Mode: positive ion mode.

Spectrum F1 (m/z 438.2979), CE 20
ABUNDANT: [155.009 [C3H8O5P+]	421.275 [C21H42O6P+]]
-> Tentative composition C21H45NO6P+. Another ion of the same compound would help confirm this. Eluted at 79 s.

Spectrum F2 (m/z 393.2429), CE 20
ABUNDANT: [95.086 [C7H11+]	126.022	155.010 [C3H8O5P+]]
-> Tentatively CPA(16:0/0:0), CCCCCCCCCCCCCCCC(=O)OCC1COP(=O)(O)O1 or a related isomer (C19H37O6P, [M+H]+). Eluted at 83 s.
Ranked candidates for C19H37O6P [M+H]+: CPA(16:0/0:0), CCCCCCCCCCCCCCCC(=O)OCC1COP(=O)(O)O1, p=0.51; something else, p=0.49

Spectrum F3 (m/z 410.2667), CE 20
ABUNDANT: [155.011 [C3H8O5P+]	393.241 [C19H38O6P+]]
LESS ABUNDANT: [71.086 [C5H11+]	83.086 [C6H11+]	85.102 [C6H13+]	95.086 [C7H11+]	98.985 [H4O4P+]	109.102 [C8H13+]	123.117 [C9H15+]	239.237 [C16H31O+]	394.244]
LOW ABUNDANCE: [67.055	69.070	81.070 [C6H9+]	97.101 [C7H13+]	99.118	125.133	156.014	395.248	410.270 [C19H41NO6P+ (precursor)]]
-> Tentatively CPA(16:0/0:0), CCCCCCCCCCCCCCCC(=O)OCC1COP(=O)(O)O1 or a related isomer (C19H37O6P, [M+NH4]+). Likely class: Glycerophospholipids. Eluted at 85 s.
Ranked candidates for C19H37O6P [M+NH4]+: CPA(16:0/0:0), CCCCCCCCCCCCCCCC(=O)OCC1COP(=O)(O)O1, p=0.68; something else, p=0.32

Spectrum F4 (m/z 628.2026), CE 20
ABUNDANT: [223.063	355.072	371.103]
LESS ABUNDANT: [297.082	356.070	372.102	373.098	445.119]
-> Likely siloxane background ion. Eluted at 106 s.

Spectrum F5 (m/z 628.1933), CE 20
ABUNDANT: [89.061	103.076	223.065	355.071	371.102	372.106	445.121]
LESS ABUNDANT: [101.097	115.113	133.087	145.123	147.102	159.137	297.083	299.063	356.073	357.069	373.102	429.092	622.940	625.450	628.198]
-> Likely siloxane background ion. This scan alone may not settle the call. Eluted at 110 s.

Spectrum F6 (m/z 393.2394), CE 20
ABUNDANT: [155.011 [C3H8O5P+]]
LESS ABUNDANT: [71.086 [C5H11+]	83.087 [C6H11+]	85.102 [C6H13+]	95.086 [C7H11+]	98.985 [H4O4P+]	239.238 [C16H31O+]	379.226 [C18H36O6P+]	379.262	393.244 [C19H38O6P+ (precursor)]]
-> Tentative composition C19H38O6P+. Eluted at 91 s.
Ranked candidates for C19H37O6P [M+H]+: CPA(16:0/0:0), CCCCCCCCCCCCCCCC(=O)OCC1COP(=O)(O)O1, p=0.44; something else, p=0.56

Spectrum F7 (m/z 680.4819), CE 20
ABUNDANT: [663.455 [C42H64O4P+]	664.458 [C41H63NO4P+]]
LESS ABUNDANT: [607.392 [C38H56O4P+]	608.396	665.461]
LOW ABUNDANCE: [551.328	552.335	609.399	666.466	680.481 [C42H67NO4P+ (precursor)]]
-> Tentative composition C42H67NO4P+. Eluted at 108 s.

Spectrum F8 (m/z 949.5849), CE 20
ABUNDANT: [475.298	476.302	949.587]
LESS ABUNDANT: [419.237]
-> Tentative composition C56H87O8P2+. Another ion of the same compound would help confirm this. Eluted at 74 s.

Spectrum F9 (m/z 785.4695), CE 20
ABUNDANT: [393.241]
LESS ABUNDANT: [155.010 [C3H8O5P+]	394.244	785.468 [C38H75O12P2+ (precursor)]]
-> Tentative composition C38H75O12P2+. Another ion of the same compound would help confirm this. Eluted at 87 s.

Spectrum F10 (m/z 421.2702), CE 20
ABUNDANT: [155.011 [C3H8O5P+]	171.138 [C10H19O2+]]
LESS ABUNDANT: [407.257 [C20H40O6P+]]
-> Tentatively the lipid LPA O-18:2 (C21H41O6P, [M+H]+). This scan alone may not settle the call. Eluted at 84 s.

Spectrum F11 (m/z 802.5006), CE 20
ABUNDANT: [393.240	410.268]
LESS ABUNDANT: [155.012	391.227	394.244	395.250	408.253	411.271	785.470 [C38H75O12P2+]	786.478 [C37H74NO12P2+]]
-> Tentative composition C38H78NO12P2+. Another ion of the same compound would help confirm this. Eluted at 89 s.

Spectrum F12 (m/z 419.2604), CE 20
ABUNDANT: [155.010 [C3H8O5P+]]
LESS ABUNDANT: [95.086 [C7H11+]	97.102 [C7H13+]	98.985 [H4O4P+]	111.117 [C8H15+]	171.138 [C10H19O2+]]
-> Tentative composition C21H40O6P+. Likely class: Glycerophospholipids. Eluted at 93 s.

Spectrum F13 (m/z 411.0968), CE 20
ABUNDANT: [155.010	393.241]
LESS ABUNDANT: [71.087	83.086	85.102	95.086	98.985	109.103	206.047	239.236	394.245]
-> Fragments with one fitting formula: 109.103 C8H13+, 85.102 C6H13+, 83.086 C6H11+, 71.087 C5H11+. Eluted at 104 s.

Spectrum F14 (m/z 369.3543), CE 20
ABUNDANT: [107.071	109.101 [C8H13+]	147.117 [C11H15+]	161.132 [C12H17+]	369.351 [C27H45+ (precursor)]]
LESS ABUNDANT: [69.070 [C5H9+]	95.086 [C7H11+]]
-> Tentative composition C27H45+. Eluted at 76 s.

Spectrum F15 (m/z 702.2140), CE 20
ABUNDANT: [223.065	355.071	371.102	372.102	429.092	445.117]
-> Likely siloxane background ion. Eluted at 106 s.

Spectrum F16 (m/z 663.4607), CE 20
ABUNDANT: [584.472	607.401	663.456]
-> The ion is C42H64O4P+. This scan alone may not settle the call. Eluted at 77 s.

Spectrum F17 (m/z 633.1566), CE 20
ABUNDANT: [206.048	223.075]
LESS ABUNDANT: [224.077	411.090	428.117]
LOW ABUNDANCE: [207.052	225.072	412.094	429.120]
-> Candidate ion formulas, none certain: C28H29N2O15+ (100% of fragment height). Eluted at 101 s.

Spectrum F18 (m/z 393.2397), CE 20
ABUNDANT: [155.011 [C3H8O5P+]]
LESS ABUNDANT: [71.086 [C5H11+]	98.985 [H4O4P+]]
-> Likely formula C19H37O6P ([M+H]+, ion C19H38O6P+). Likely class: Glycerophospholipids. Eluted at 86 s.
Ranked candidates for C19H37O6P [M+H]+: CPA(16:0/0:0), CCCCCCCCCCCCCCCC(=O)OCC1COP(=O)(O)O1, p=0.44; O=P(O)(O)OCC1COC2(CCCCCCCCCCCCCCC2)O1, p=0.05; something else, p=0.51

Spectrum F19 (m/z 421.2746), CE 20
ABUNDANT: [155.010 [C3H8O5P+]]
LESS ABUNDANT: [71.086 [C5H11+]	83.085 [C6H11+]	95.086 [C7H11+]	97.101 [C7H13+]	98.985 [H4O4P+]	111.118 [C8H15+]	171.138 [C10H19O2+]	407.257 [C20H40O6P+]]
-> Tentatively the lipid LPA O-18:2 (C21H41O6P, [M+H]+). Eluted at 88 s.

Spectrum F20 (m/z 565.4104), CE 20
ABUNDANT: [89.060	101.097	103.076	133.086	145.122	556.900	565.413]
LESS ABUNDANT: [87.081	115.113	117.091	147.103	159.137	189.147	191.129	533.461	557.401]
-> Likely multiply charged ion. Another ion of the same compound would help confirm this. Eluted at 109 s.

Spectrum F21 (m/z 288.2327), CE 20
ABUNDANT: [253.194 [C19H25+]	271.205 [C19H27O+]]
-> The ion is C19H30NO+. Eluted at 81 s.

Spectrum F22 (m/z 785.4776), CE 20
ABUNDANT: [393.241]
LESS ABUNDANT: [155.010 [C3H8O5P+]	239.236 [C16H31O+]	394.245	785.473 [C38H75O12P2+ (precursor)]]
-> Tentative composition C38H75O12P2+. Another ion of the same compound would help confirm this. Eluted at 89 s.

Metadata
Species: Homo sapiens
Instrument: Bruker Impact II QqTOF
Preparation in this study: Serum extracted with methanol and methyl tert-butyl ether, polar phase reconstituted in acetonitrile/water; HILIC (SeQuant ZIC-pHILIC) LC-MS/MS on Bruker Impact II QqTOF, data-dependent acquisition, positive mode.
Sample metadata: material: serum; method: HILIC; SeQuant ZIC-pHILIC Column; Bruker Impact II QqTOF; clinical group: compensated NAFLD-related cirrhosis; chromatography: HILIC; SeQuant ZIC-pHILIC Column
Dataset: Cirrhosis-related metabolomics study
Accession: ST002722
